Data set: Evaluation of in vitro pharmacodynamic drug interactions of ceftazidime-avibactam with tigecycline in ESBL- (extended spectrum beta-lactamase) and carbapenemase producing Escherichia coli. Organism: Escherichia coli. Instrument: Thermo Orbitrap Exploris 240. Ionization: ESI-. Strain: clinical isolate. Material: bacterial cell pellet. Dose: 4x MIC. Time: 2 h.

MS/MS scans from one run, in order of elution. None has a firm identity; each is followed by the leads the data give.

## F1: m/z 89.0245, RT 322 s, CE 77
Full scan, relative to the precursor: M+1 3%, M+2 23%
89.0248/1.00 <C3H5O3- (precursor)>
59.0139/0.09 <C2H3O2- loss of CH2O>
43.0191/0.41 <C2H3O- loss of CH2O2>
41.5349/0.10
Annotation: Composition C3H5O3-; not identified further. Estimated probability 1.00.

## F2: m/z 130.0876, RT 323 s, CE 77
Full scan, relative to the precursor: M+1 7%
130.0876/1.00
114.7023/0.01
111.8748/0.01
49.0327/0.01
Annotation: Composition C6H12NO2-; not identified further. This scan alone may not settle the call.

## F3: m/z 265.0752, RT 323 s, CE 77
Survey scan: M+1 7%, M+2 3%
113.9020/0.19
96.9603/0.19 <HO4S->
59.0140/1.00 <C2H3O2->
50.2125/0.15
Annotation: Ion formula probably C10H17O6S-. This scan alone may not settle the call. Estimated probability 0.87.

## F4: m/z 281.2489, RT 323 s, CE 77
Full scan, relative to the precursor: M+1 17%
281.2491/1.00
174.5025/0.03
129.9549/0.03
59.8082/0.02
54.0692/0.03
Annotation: Composition C18H33O2-; not identified further. This scan alone may not settle the call.

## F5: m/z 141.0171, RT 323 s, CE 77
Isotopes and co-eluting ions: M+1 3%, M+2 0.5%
59.0140/1.00 <C2H3O2- loss of C2H3NaO2>
Annotation: Ion formula probably C4H6NaO4-. Another ion of the same compound would help confirm this. Estimated probability 0.87.

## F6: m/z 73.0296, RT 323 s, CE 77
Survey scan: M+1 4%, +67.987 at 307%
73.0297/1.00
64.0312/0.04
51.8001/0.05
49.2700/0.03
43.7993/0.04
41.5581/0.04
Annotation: Composition C3H5O2-; not identified further. This scan alone may not settle the call.

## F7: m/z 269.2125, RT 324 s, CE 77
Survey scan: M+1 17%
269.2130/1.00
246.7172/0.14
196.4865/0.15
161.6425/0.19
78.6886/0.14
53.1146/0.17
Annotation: Ion formula probably C16H29O3-. This scan alone may not settle the call.

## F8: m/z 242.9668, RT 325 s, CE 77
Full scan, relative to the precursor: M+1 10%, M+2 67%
187.1709/0.09
163.2781/0.09
82.1210/0.10
59.0139/1.00 <C2H3O2->
51.5293/0.10
51.2216/0.10
Annotation: Ion formula probably C9H8BrO3-. This scan alone may not settle the call. Estimated probability 0.70.
Possible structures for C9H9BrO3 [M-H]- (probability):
- 14% (3-bromo-4-hydroxyphenyl)methyl acetate, CC(=O)OCc1ccc(O)c(Br)c1
- 86% none of these
